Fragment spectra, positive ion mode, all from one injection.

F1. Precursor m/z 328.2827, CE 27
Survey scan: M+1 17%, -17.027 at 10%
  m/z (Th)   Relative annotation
    81.069         15    C6H9+
    83.085         13   C6H11+
    86.060          9  C4H8NO+
    88.075         18 C4H10NO+
    95.085         24   C7H11+
   107.085         11   C8H11+
   109.100         12   C8H13+
   121.100         15   C9H13+
   130.086          9 C6H12NO2+
   262.251         18 C18H32N+ (CH6O3 lost)
   280.262         44 C18H34NO+ (CH4O2 lost)
   287.313         14
   292.261         27 C19H34NO+ (2 H2O lost)
   298.272         19 C18H36NO2+ (CH2O lost)
   310.272         20 C19H36NO2+ (H2O lost)
   310.309         24
   311.311        100
   328.283         25 C19H38NO3+ precursor
Call: Tentative composition C19H38NO3+. Estimated probability 0.90. RT 2.9 min.

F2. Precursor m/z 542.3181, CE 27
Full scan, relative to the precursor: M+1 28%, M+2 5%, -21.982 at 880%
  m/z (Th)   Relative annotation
    86.096         11  C5H12N+
   104.106         52 C5H14NO+
   146.981         40 C2H5NaO4P+
   337.271         18
   359.253          5
   483.245        100 C23H41NaO7P+ (C3H9N lost)
   542.318         16 C26H50NNaO7P+ precursor
Call: C26H50NNaO7P+; most likely C26H50NO7P as [M+Na]+. No structure assigned. Class: Glycerophospholipids. Estimated probability 0.99. RT 2.7 min.

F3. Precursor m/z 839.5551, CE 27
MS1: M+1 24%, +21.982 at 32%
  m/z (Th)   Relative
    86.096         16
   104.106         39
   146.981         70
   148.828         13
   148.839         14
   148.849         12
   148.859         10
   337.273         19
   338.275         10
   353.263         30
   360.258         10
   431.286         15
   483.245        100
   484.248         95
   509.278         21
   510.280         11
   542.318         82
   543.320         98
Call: Low-mass fragments fit 104.106 C5H14NO+, 86.096 C5H12N+. Often a marker: 104.106 (choline), 86.096 (leucine or isoleucine immonium); isomers are possible. Formula: undetermined. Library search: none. RT 2.9 min.

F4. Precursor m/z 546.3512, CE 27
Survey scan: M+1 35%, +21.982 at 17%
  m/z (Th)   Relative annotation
    86.096          2
   184.072        100 C5H15NO4P+
   207.997         12
   339.287          6 C21H39O3+
   459.245          6 C23H40O7P+ (C5H13N lost)
Call: C28H53NO7P+; most likely C28H52NO7P as [M+H]+. No structure assigned. Estimated probability 0.80. RT 2.7 min.

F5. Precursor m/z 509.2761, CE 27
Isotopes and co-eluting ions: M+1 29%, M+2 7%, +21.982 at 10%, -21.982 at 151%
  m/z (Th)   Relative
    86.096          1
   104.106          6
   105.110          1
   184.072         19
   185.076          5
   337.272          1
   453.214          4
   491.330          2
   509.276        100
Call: Losses from the precursor: C4H8 to 453.214. Low-mass fragments fit 104.106 C5H14NO+. Often a marker: 104.106 (choline); isomers are possible. Formula: undetermined. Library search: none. RT 2.8 min.

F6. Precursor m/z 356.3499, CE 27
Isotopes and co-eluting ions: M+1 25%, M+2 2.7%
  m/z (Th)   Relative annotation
    88.075          1 C4H10NO+
   106.086          2 C4H12NO2+
   338.340          3 C22H44NO+ (H2O lost)
   356.350        100 C22H46NO2+ precursor
Call: [M+H]+ of C22H45NO2; a weak lead is n-oleyldiethanolamine, CCCCCCCCC=CCCCCCCCCN(CCO)CCO or something close to it. Estimated probability 0.57. RT 3.1 min.
Candidates, with the chance of each: 57% n-oleyldiethanolamine, CCCCCCCCC=CCCCCCCCCN(CCO)CCO as [M+H]+ | 8% 16-cyclohexylhexadecanoic acid, O=C(O)CCCCCCCCCCCCCCCC1CCCCC1 as [M+NH4]+ | 35% something else

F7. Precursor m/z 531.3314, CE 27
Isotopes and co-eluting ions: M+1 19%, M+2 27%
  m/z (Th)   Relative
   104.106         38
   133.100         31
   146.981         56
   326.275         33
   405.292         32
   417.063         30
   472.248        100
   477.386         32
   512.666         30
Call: A weak lead: LPC 17:1, C25H50NO7P, [M+Na]+. The selected precursor is its M+1 isotope peak. Estimated probability 0.66. RT 2.7 min.

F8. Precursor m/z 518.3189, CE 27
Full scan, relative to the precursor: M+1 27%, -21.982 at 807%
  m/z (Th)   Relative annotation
    86.096         17  C5H12N+
   146.981        100 C2H5NaO4P+
   313.272         61 C19H37O3+
   335.254          3
   459.245        100 C21H41NaO7P+ (C3H9N lost)
   518.318         30 C24H50NNaO7P+ precursor
Call: A weak lead: LPC 16:0, C24H50NO7P, [M+Na]+. Estimated probability 0.64. RT 3.0 min.

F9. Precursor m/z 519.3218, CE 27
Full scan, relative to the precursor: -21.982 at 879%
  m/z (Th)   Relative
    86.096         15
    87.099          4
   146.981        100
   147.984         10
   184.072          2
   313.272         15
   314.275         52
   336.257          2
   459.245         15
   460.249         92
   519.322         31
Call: A weak lead: LPC 16:0, C24H50NO7P, [M+Na]+. The selected precursor is its M+1 isotope peak. Estimated probability 0.58. RT 3.0 min.

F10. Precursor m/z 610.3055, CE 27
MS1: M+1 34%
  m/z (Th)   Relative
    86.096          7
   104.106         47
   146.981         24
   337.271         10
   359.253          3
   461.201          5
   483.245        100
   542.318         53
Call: Low-mass fragments fit 104.106 C5H14NO+, 86.096 C5H12N+. Often a marker: 104.106 (choline); isomers are possible. Formula candidates: C27H48NO14+ 0.29. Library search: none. RT 2.6 min.

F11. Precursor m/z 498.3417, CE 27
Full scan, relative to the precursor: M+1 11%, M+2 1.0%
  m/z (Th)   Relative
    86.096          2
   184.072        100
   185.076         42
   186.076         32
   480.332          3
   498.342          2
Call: Tentative composition C24H51NO7P+. The selected precursor is its M+2 isotope peak. Estimated probability 0.83. RT 3.0 min.

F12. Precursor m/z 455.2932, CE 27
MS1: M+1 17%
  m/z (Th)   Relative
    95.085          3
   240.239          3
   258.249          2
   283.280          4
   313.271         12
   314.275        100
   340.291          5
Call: Tentative composition C21H45NO7P+. Class: Glycerophospholipids. The selected precursor is its M+1 isotope peak. Estimated probability 0.87. RT 3.0 min.

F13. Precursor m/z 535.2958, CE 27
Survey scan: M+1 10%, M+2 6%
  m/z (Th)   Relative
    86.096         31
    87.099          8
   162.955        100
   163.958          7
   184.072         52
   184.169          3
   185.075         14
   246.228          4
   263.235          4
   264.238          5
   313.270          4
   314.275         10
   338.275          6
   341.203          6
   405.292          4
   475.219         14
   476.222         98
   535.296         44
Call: A weak lead: LPC 16:0, C24H50NO7P, [M+K]+. The selected precursor is its M+1 isotope peak. Estimated probability 0.58. RT 3.0 min.

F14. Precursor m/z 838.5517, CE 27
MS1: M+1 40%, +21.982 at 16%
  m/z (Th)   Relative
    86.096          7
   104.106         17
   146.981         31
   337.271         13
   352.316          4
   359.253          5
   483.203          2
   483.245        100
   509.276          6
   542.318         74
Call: Low-mass fragments fit 104.106 C5H14NO+, 86.096 C5H12N+. Often a marker: 104.106 (choline); isomers are possible. Formula: undetermined. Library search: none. RT 2.8 min.

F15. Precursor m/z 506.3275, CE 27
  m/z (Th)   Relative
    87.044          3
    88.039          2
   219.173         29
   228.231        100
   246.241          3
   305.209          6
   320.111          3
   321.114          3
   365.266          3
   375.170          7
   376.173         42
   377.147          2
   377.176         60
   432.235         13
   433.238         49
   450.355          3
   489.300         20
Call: Formula candidates: C29H48NO4S+ 0.32; C25H48NO9+ 0.12; C24H48N3O6S+ 0.10. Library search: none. The spectrum may be mixed. RT 2.9 min.

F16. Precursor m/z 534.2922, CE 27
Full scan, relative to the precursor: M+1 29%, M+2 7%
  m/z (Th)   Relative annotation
    81.069          2
    86.096         43  C5H12N+
   104.106          3
   121.101          2
   123.116          3
   149.132          2
   162.955        100 C2H5KO4P+
   163.147          3
   184.072         90
   245.225         14  C18H29+
   263.235         14 C18H31O+
   313.271         13 C19H37O3+
   337.271         13 C21H37O3+
   376.173          3
   377.177          3
   433.238          4
   475.219         94 C21H41KO7P+ (C3H9N lost)
   534.292         33 C24H50KNO7P+ precursor
Call: A weak lead: LPC 16:0, C24H50NO7P, [M+K]+. Estimated probability 0.63. RT 2.9 min.

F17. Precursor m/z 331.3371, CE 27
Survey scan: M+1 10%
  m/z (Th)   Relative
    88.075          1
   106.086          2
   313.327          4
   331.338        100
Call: Composition C20H44NO2+; not identified further. The selected precursor is its M+1 isotope peak. RT 2.8 min.

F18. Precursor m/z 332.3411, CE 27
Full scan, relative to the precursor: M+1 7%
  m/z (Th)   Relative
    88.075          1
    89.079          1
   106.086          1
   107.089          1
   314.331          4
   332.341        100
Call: Losses from the precursor: H2O to 314.331. Low-mass fragments fit 106.086 C4H12NO2+, 88.075 C4H10NO+. Formula: undetermined. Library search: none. RT 2.6 min.

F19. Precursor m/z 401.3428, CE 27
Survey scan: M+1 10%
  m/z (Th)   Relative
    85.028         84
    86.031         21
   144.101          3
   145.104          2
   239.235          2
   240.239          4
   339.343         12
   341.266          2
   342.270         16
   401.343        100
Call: Composition C23H46NO4+; not identified further. Class: Fatty Acyls. The selected precursor is its M+1 isotope peak. Estimated probability 0.95. RT 3.1 min.

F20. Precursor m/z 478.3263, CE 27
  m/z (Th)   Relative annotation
    81.069          3
    95.085          4
   109.101          2
   263.235          3
   306.277          4
   337.271        100 C21H37O3+
   478.326          5 C24H49NO6P+ precursor
Call: Tentative composition C24H49NO6P+. Estimated probability 0.62. The spectrum may be mixed. RT 3.0 min.

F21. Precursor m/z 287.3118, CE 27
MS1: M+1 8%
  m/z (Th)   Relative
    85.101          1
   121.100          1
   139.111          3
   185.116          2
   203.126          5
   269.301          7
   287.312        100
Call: Composition C18H40NO+; not identified further. The selected precursor is its M+1 isotope peak. RT 2.9 min.

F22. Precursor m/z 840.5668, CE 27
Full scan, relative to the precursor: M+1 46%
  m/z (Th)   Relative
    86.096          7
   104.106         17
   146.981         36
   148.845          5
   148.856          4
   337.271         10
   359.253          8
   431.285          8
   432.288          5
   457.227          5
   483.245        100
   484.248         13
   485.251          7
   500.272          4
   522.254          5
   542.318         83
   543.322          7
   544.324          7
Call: Low-mass fragments fit 104.106 C5H14NO+, 86.096 C5H12N+. Often a marker: 104.106 (choline); isomers are possible. Formula: undetermined. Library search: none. RT 2.7 min.

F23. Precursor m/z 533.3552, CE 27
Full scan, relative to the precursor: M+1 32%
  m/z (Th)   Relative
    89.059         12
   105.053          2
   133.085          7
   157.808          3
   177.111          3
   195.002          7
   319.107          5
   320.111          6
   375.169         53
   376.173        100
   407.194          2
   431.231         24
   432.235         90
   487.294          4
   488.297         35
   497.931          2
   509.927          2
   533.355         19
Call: Losses from the precursor: C2H7N to 488.297. Low-mass fragments fit 89.059 C4H9O2+. Formula: undetermined. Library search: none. RT 2.8 min.

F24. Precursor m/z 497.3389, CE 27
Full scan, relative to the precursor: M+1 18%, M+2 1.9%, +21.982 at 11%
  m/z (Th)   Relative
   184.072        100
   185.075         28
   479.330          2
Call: Tentative composition C24H51NO7P+. The selected precursor is its M+1 isotope peak. Estimated probability 0.83. RT 3.0 min.

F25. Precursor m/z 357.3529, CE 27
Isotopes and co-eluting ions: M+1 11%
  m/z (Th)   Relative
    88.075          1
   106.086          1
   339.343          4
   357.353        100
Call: Tentative composition C22H46NO2+. The selected precursor is its M+1 isotope peak. RT 3.1 min.

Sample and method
Sample origin: Helicoverpa armigera
Mass spectrometer: Thermo Fusion Tribrid Orbitrap
Study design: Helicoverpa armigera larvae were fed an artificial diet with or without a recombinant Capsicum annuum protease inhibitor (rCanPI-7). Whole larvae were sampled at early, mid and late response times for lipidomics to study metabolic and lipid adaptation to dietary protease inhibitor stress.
Time: mid response (12-24 h)
Material: whole larvae
Treatment: artificial diet (control)
Medium: artificial diet
Method: positive mode
Data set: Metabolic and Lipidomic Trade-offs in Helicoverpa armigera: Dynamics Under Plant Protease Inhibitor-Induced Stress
